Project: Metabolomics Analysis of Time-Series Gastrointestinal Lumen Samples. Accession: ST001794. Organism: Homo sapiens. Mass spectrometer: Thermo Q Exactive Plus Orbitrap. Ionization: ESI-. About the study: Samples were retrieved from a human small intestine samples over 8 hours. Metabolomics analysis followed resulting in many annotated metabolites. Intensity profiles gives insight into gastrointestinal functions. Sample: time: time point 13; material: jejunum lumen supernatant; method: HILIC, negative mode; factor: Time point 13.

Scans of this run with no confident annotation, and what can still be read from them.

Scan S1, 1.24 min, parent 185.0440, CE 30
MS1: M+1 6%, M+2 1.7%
strong (>30%): 113.0227 [C5H5O3- (loss of C3H4O2)]
medium (5-30%): 97.0642 [C6H9O- (loss of C2O4)] 69.0329 [C4H5O-]
weak (<5%): 185.0443 [precursor] 141.0907
-> C8H9O5-; most likely C8H10O5 as [M-H]-. No structure assigned. (p = 0.85).
Chance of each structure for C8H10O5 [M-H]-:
  3-(2,6-dioxooxan-3-yl)propanoic acid, O=C(O)CCC1CCC(=O)OC1=O (0.11)
  not listed (0.89)

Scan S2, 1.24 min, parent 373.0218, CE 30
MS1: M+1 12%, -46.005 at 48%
strong (>30%): 373.0219 [precursor] 293.0650 [C14H13O7- (loss of SO3)]
medium (5-30%): 161.0229 [C9H5O3-]
weak (<5%): 209.0736 181.0988 125.1068 118.1206 76.0572 73.0691 60.0143 54.9734
-> Ion formula probably C14H13O10S-. Another ion of the same compound would help confirm this. (p = 0.76)

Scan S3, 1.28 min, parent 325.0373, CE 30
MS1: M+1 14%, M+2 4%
strong (>30%): 325.0370 [precursor] 245.0804 [C14H13O4- (loss of SO3)]
weak (<5%): 245.0494 214.9485 184.9713 123.0429 79.9556 61.0265
-> C14H13O7S-; most likely C14H14O7S as [M-H]-. No structure assigned. (p = 0.87)

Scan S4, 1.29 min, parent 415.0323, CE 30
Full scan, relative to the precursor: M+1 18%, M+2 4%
strong (>30%): 415.0322 [precursor] 335.0756 [C16H15O8- (loss of SO3)] 161.0227 [C9H5O3-] 135.0434 [C8H7O2-]
medium (5-30%): 179.0333 [C9H7O4-]
weak (<5%): 253.0009 [C7H9O8S-] 173.0439 160.9910 137.0227 96.9580
-> Ion formula probably C16H15O11S-. (p = 0.58).
Chance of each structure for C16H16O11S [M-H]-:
  O=C(C=Cc1ccc(O)c(O)c1)OC1CC(C(=O)O)=CC(O)C1OS(=O)(=O)O (0.27)
  not listed (0.73)

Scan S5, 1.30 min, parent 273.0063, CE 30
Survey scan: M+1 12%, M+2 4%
strong (>30%): 193.0491 [C10H9O4- (loss of SO3)]
medium (5-30%): 273.0057 [precursor] 193.0126 [C9H5O5- (loss of CH4O2S)]
weak (<5%): 191.0332 163.0382
-> C10H9O7S-; most likely C10H10O7S as [M-H]-. No structure assigned. (p = 0.80).
Chance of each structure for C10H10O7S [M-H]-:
  ferulic acid 4-sulfate, COc1cc(C=CC(=O)O)ccc1OS(=O)(=O)O (0.07)
  methyl 3-(4-hydroxy-3-sulfooxyphenyl)prop-2-enoate, COC(=O)C=Cc1ccc(O)c(OS(=O)(=O)O)c1 (0.04)
  not listed (0.89)

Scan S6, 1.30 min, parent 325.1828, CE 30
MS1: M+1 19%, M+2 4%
strong (>30%): 325.1826 [precursor]
medium (5-30%): 183.0106 [C8H7O3S-]
weak (<5%): 245.0806 161.0222
-> Ion formula probably C18H29O3S-. (p = 0.52).
Chance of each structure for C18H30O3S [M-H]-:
  Dodecylbenzenesulfonic acid, CCCCCCCCCCCCc1ccc(S(=O)(=O)O)cc1 (0.30)
  not listed (0.70)

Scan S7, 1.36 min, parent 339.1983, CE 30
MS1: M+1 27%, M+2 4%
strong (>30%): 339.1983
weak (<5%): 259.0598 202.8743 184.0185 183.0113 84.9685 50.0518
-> Ion formula probably C19H31O3S-. This scan alone may not settle the call.

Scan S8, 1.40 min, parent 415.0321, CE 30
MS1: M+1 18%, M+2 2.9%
strong (>30%): 415.0323 [precursor] 335.0756 [C16H15O8- (loss of SO3)] 161.0227 [C9H5O3-]
medium (5-30%): 179.0333 [C9H7O4-] 135.0434 [C8H7O2-]
weak (<5%): 253.0016 173.0437 155.0330 137.0226
-> Ion formula probably C16H15O11S-. (p = 0.58).
Chance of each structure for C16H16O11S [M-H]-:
  O=C(C=Cc1ccc(O)c(O)c1)OC1CC(C(=O)O)=CC(O)C1OS(=O)(=O)O (0.27)
  not listed (0.73)

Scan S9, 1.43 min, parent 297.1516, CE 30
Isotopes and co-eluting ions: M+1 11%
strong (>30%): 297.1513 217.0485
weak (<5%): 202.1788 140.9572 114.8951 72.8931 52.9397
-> Ion formula probably C16H25O3S-. This scan alone may not settle the call.

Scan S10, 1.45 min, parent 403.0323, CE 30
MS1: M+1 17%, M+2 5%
strong (>30%): 323.0757 [C15H15O8- (loss of SO3)] 161.0227 [C9H5O3-]
medium (5-30%): 403.0318 [precursor] 179.0333 [C9H7O4-] 161.0434 [C6H9O5-] 135.0434 [C8H7O2-]
weak (<5%): 241.0015 201.7969
-> Ion formula probably C15H15O11S-. (p = 0.64).
Chance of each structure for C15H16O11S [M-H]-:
  O=C(C=Cc1ccc(O)c(O)c1)OCC(O)C1CC(OS(=O)(=O)O)C(=O)O1 (in silico) (0.07)
  O=C(C=Cc1ccc(O)c(O)c1)OCC(OS(=O)(=O)O)C1CC(O)C(=O)O1 (in silico) (0.03)
  not listed (0.90)

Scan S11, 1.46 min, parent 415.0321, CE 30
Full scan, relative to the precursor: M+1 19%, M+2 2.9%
strong (>30%): 415.0323 [precursor] 335.0757 [C16H15O8- (loss of SO3)] 173.0439 [C7H9O5-]
medium (5-30%): 179.0333 [C9H7O4-] 161.0228 [C9H5O3-]
weak (<5%): 253.0011 135.0434 [C8H7O2-]
-> Ion formula probably C16H15O11S-. (p = 0.58).
Chance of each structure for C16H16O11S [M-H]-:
  O=C(C=Cc1ccc(O)c(O)c1)OC1CC(C(=O)O)=CC(O)C1OS(=O)(=O)O (0.27)
  not listed (0.73)

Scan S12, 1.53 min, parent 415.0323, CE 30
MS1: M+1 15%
strong (>30%): 415.0338 [precursor] 335.0758 [C16H15O8- (loss of SO3)] 161.0227 [C9H5O3-]
medium (5-30%): 179.0325 [C9H7O4-] 135.0437 [C8H7O2-] 96.9586 [HO4S-]
weak (<5%): 361.6650 173.0442 [C7H9O5-] 137.0235
-> Ion formula probably C16H15O11S-. (p = 0.58).
Chance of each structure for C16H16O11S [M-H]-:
  O=C(C=Cc1ccc(O)c(O)c1)OC1CC(C(=O)O)=CC(O)C1OS(=O)(=O)O (0.27)
  not listed (0.73)

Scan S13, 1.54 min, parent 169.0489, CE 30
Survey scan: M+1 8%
strong (>30%): 169.0489 [precursor]
medium (5-30%): 134.8636 113.0226 [C5H5O3- (loss of C3H4O)] 55.0173 [C3H3O-]
weak (<5%): 151.0378 [C8H7O3- (loss of H2O)] 139.0387 [C7H7O3- (loss of CH2O)] 132.8660 125.0591 [C7H9O2- (loss of CO2)] 125.0229 [C6H5O3- (loss of C2H4O)] 101.0614
-> Ion formula probably C8H9O4-. (p = 0.86)

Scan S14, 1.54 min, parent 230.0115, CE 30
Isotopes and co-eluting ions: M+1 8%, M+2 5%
strong (>30%): 230.0115 [precursor] 150.0543 [C8H8NO2- (loss of SO3)]
medium (5-30%): 79.9557
weak (<5%): 196.9711
-> C8H8NO5S-; most likely C8H9NO5S as [M-H]-. No structure assigned. (p = 0.85).
Chance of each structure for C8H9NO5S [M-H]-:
  Paracetamol sulfate, CC(=O)Nc1ccc(OS(=O)(=O)O)cc1 (0.34)
  Benzeneacetamide-4-O-sulphate, NC(=O)Cc1ccc(OS(=O)(=O)O)cc1 (0.06)
  (4-methoxycarbonylphenyl)sulfamic acid, COC(=O)c1ccc(NS(=O)(=O)O)cc1 (0.05)
  not listed (0.55)

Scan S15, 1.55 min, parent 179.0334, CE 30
strong (>30%): 179.0337 [precursor] 164.0323 137.0226 [C7H5O3- (loss of C2H2O)] 135.0434 [C8H7O2- (loss of CO2)]
medium (5-30%): 151.0380 [C8H7O3- (loss of CO)] 122.0343
weak (<5%): 164.9173 137.0590 59.0122
-> C9H7O4-; most likely C9H8O4 as [M-H]-. No structure assigned. (p = 0.84) The spectrum may be mixed.

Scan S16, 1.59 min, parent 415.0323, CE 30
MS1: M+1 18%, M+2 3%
strong (>30%): 415.0331 [precursor] 335.0757 [C16H15O8- (loss of SO3)] 161.0227 [C9H5O3-]
medium (5-30%): 179.0330 [C9H7O4-] 135.0434 [C8H7O2-]
weak (<5%): 304.2101 262.0340 255.0660 197.9864 173.0440 [C7H9O5-] 66.0157
-> Ion formula probably C16H15O11S-. (p = 0.58).
Chance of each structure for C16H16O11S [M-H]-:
  O=C(C=Cc1ccc(O)c(O)c1)OC1CC(C(=O)O)=CC(O)C1OS(=O)(=O)O (0.27)
  not listed (0.73)
